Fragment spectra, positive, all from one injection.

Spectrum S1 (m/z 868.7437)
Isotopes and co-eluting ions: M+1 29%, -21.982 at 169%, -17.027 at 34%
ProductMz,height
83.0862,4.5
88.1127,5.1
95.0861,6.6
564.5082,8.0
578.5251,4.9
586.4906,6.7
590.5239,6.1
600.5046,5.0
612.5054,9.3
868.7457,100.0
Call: Best ion formula, uncertain: C54H100NaO6+. Likely class: Glycerolipids. The selected precursor is its M+1 isotope peak. Observed at 1250 s. CE 27.5.

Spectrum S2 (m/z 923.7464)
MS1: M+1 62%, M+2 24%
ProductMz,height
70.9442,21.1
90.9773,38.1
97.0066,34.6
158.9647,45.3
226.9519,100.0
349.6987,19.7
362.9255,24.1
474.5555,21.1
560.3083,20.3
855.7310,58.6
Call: Composition C57H104KO6+; not identified further. This ion alone may not settle the call. Much of the strong signal is not assigned to this ion. Observed at 1263 s. CE 27.5.

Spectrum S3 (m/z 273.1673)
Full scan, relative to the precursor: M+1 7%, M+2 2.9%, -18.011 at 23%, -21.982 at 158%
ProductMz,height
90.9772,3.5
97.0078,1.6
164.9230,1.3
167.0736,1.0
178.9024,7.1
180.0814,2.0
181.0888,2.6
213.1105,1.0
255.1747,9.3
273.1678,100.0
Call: Composition C12H26NaO5+; not identified further. This ion alone may not settle the call. Observed at 1263 s. CE 27.5.

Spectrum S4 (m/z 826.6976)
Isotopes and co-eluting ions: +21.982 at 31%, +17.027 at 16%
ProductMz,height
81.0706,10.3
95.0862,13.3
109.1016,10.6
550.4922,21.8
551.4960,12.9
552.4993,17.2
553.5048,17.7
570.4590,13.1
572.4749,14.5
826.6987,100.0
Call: Composition C51H94NaO6+; not identified further. The selected precursor is its M+1 isotope peak. Observed at 1250 s. CE 27.5.

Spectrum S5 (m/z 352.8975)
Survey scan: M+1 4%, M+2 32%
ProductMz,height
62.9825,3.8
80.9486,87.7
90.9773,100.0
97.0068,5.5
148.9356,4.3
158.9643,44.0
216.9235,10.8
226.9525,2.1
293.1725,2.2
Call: Reads as inorganic or metal-containing ion. Observed at 1261 s. CE 27.5.

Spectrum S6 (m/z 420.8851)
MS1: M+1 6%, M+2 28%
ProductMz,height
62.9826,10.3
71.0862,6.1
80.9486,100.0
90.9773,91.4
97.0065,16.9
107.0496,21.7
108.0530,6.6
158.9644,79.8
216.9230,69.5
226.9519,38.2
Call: Reads as inorganic or metal-containing ion. Observed at 1261 s. CE 27.5.

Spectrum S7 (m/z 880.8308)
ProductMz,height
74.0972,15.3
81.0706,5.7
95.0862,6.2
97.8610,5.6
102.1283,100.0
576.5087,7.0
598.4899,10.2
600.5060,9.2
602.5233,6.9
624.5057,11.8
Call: Low-mass fragments fit 102.1283 C6H16N+, 95.0862 C7H11+, 81.0706 C6H9+, 74.0972 C4H12N+. Formula: undetermined. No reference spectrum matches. The spectrum may be mixed. Observed at 1247 s. CE 27.5.

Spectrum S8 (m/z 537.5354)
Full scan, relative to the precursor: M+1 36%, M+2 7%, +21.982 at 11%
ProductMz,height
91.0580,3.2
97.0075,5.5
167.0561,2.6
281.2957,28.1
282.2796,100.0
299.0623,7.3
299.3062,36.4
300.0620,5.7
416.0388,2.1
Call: Best ion formula, uncertain: C34H69N2O2+. This spectrum alone may not be enough to confirm it. Observed at 1248 s. CE 27.5.
Annotated peaks: m/z 281.2957 C18H37N2+ | m/z 282.2796 C18H36NO+ | m/z 299.3062 C18H39N2O+
Candidates for C34H68N2O2 [M+H]+, with the chance of each: N-[2-(hexadecanoylamino)ethyl]hexadecanamide, CCCCCCCCCCCCCCCC(=O)NCCNC(=O)CCCCCCCCCCCCCCC (42%) | something else (58%)

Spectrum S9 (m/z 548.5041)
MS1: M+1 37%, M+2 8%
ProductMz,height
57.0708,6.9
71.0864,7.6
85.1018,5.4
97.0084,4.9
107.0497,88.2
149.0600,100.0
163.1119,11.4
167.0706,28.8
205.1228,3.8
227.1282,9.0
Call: [M+NH4]+ of C35H62O3; probably Irganox 1076, CCCCCCCCCCCCCCCCCCOC(=O)CCc1cc(C(C)(C)C)c(O)c(C(C)(C)C)c1 or a near isomer. Likely class: Fatty Acyls. Observed at 1270 s. CE 27.5.
Annotated peaks: m/z 57.0708 C4H9+ | m/z 71.0864 C5H11+ | m/z 85.1018 C6H13+ | m/z 107.0497 C7H7O+ | m/z 149.0600 C9H9O2+ | m/z 163.1119 C11H15O+ | m/z 167.0706 C9H11O3+
Candidates for C35H62O3 [M+NH4]+, with the chance of each: Irganox 1076, CCCCCCCCCCCCCCCCCCOC(=O)CCc1cc(C(C)(C)C)c(O)c(C(C)(C)C)c1 (83%) | something else (17%)

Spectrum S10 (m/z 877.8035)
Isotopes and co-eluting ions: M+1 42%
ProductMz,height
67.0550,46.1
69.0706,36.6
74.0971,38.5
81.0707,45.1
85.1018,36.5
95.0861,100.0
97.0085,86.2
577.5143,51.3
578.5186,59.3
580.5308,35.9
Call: Low-mass fragments fit 95.0861 C7H11+, 85.1018 C6H13+, 81.0707 C6H9+, 74.0971 C4H12N+, 69.0706 C5H9+, 67.0550 C5H7+. Formula: undetermined. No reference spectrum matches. Observed at 1255 s. CE 27.5.

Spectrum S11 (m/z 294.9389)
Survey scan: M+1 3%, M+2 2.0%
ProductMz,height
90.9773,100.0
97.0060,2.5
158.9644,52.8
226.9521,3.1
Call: Reads as inorganic or metal-containing ion. Observed at 1268 s. CE 27.5.

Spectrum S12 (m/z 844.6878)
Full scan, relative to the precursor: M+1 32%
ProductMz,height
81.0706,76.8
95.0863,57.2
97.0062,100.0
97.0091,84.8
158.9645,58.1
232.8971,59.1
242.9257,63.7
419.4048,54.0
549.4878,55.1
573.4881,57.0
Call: Best ion formula, uncertain: C48H94NO10+. This spectrum alone may not be enough to confirm it. Much of the strong signal is not assigned to this ion. Observed at 1269 s. CE 27.5.

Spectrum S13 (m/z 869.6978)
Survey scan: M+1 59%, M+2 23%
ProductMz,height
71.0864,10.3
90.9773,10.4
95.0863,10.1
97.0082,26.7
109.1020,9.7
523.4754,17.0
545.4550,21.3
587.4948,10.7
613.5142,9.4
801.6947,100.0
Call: Composition C53H98KO6+; not identified further. This ion alone may not settle the call. Observed at 1251 s. CE 27.5.

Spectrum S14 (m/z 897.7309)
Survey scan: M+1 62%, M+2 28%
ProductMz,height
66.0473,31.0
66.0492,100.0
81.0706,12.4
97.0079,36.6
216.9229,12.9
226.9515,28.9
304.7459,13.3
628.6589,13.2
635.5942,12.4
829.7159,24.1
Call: Composition C55H102KO6+; not identified further. This ion alone may not settle the call. Much of the strong signal is not assigned to this ion. Observed at 1271 s. CE 27.5.

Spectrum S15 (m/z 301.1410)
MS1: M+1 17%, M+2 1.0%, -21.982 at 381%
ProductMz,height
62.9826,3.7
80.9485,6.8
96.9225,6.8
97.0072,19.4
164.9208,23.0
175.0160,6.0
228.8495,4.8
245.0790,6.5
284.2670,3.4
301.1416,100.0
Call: Best ion formula, uncertain: C16H22NaO4+. This scan alone may not settle the call. Observed at 1267 s. CE 27.5.

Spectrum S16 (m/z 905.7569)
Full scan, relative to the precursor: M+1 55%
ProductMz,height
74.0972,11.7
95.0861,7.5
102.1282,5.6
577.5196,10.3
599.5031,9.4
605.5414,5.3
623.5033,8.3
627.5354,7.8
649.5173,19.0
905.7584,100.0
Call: Likely formula C57H102O6 ([M+Na]+, ion C57H102NaO6+). Likely class: Glycerolipids. This scan alone may not settle the call. Observed at 1257 s. CE 27.5.
Annotated peaks: m/z 95.0861 C7H11+ | m/z 599.5031 C37H68NaO4+ | m/z 623.5033 C39H68NaO4+ | m/z 649.5173 C41H70NaO4+ | m/z 905.7584 precursor

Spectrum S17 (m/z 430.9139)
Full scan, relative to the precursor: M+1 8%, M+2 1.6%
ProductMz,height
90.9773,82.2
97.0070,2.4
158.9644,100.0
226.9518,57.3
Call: Likely salt cluster ion: C6H6O12Na7+. Observed at 1271 s. CE 27.5.

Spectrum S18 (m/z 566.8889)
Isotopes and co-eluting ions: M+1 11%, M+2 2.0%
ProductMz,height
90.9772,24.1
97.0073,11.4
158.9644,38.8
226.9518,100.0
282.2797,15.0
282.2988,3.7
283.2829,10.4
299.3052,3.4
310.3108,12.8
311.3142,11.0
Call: Likely salt cluster ion: C8O8F12Na5+. Observed at 1266 s. CE 27.5.

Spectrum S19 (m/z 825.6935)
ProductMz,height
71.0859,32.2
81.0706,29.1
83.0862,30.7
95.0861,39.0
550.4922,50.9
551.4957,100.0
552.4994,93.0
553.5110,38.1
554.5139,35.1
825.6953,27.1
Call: Composition C51H94NaO6+; not identified further. This scan alone may not settle the call. The spectrum may be mixed. Observed at 1243 s. CE 27.5.

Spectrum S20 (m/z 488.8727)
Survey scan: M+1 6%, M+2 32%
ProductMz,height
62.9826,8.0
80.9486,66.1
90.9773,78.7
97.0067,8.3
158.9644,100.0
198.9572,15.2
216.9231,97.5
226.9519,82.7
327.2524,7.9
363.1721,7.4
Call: Reads as inorganic or metal-containing ion. Observed at 1263 s. CE 27.5.

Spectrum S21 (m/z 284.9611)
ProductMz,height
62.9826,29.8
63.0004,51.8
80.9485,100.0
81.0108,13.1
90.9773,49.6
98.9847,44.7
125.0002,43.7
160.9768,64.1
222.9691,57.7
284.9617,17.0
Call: C6H12Cl3O4P, seen as [M+H]+; assigned to Tris(2-chloroethyl) phosphate, O=P(OCCCl)(OCCCl)OCCCl. The spectrum may be mixed. Observed at 1268 s. CE 27.5.

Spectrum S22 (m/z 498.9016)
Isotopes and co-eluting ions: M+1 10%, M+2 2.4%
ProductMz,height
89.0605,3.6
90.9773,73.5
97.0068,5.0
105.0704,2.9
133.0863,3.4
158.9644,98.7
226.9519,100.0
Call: Likely salt cluster ion: C7H3O10F6Na6+. Observed at 1268 s. CE 27.5.

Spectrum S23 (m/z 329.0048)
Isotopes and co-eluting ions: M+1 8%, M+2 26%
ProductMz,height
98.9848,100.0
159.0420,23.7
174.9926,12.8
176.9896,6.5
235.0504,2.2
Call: Best ion formula, uncertain: C9H19Cl3O4P+. The selected precursor is its M+2 isotope peak. Observed at 1245 s. CE 27.5.

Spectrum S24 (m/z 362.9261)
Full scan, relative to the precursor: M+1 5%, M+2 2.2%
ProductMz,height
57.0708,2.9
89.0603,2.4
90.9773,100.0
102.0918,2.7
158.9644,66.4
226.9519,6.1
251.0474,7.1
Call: Likely salt cluster ion: C5H5O10Na6+. Observed at 1267 s. CE 27.5.

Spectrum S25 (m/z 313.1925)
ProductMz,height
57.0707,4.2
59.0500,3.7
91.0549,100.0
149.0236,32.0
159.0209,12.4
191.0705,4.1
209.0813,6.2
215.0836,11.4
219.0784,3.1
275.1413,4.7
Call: Low-mass fragments fit 91.0549 C7H7+. Tentative formulas, best first: C17H30O3P+ 0.13. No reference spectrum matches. The spectrum may be mixed. Observed at 1264 s. CE 27.5.

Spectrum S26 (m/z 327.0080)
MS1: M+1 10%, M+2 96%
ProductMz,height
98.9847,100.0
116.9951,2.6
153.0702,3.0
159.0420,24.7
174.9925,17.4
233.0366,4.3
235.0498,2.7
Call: Best ion formula, uncertain: C9H19Cl3O4P+. Observed at 1265 s. CE 27.5.

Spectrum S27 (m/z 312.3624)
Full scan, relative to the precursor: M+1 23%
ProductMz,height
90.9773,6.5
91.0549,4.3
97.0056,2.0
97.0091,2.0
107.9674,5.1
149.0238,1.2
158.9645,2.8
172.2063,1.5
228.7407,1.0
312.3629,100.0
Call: Best ion formula, uncertain: C21H46N+. This spectrum alone may not be enough to confirm it. Observed at 1263 s. CE 27.5.

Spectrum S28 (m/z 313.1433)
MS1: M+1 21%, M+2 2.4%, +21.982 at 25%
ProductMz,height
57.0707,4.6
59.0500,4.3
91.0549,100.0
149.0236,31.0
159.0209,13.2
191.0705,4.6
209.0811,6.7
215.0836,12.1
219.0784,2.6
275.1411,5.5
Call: [M+H]+ of C19H20O4; probably Benzyl butyl phthalate, CCCCOC(=O)c1ccccc1C(=O)OCc1ccccc1 or a near isomer. Likely class: Benzene and substituted derivatives. Observed at 1262 s. CE 27.5.
Annotated peaks: m/z 57.0707 C4H9+ | m/z 59.0500 C3H7O+ | m/z 91.0549 C7H7+ | m/z 149.0236 C8H5O3+ | m/z 191.0705 C11H11O3+ | m/z 209.0811 C11H13O4+
Candidates for C19H20O4 [M+H]+, with the chance of each: Benzyl butyl phthalate, CCCCOC(=O)c1ccccc1C(=O)OCc1ccccc1 (83%) | something else (17%)

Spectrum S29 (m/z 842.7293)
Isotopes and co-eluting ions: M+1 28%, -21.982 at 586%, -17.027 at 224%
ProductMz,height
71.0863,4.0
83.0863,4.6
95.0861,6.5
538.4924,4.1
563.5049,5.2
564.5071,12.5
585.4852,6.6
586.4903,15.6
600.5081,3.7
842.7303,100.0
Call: Composition C52H98NaO6+; not identified further. The selected precursor is its M+1 isotope peak. Observed at 1261 s. CE 27.5.

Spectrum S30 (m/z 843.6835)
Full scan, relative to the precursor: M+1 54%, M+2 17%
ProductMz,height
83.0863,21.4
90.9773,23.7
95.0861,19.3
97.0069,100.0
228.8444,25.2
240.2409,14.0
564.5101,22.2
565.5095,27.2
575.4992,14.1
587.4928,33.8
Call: Composition C51H96KO6+; not identified further. This ion alone may not settle the call. Observed at 1267 s. CE 27.5.

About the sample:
Organism: Homo sapiens
Mass spectrometer: Thermo Q Exactive Orbitrap
Sample metadata: strain: TERT-hWA; time: day 19; treatment: adipogenic differentiation cocktail; method: hexane phase; reversed phase C18; positive mode; extract: hexane phase; material: Adipocyte spheroids
Study: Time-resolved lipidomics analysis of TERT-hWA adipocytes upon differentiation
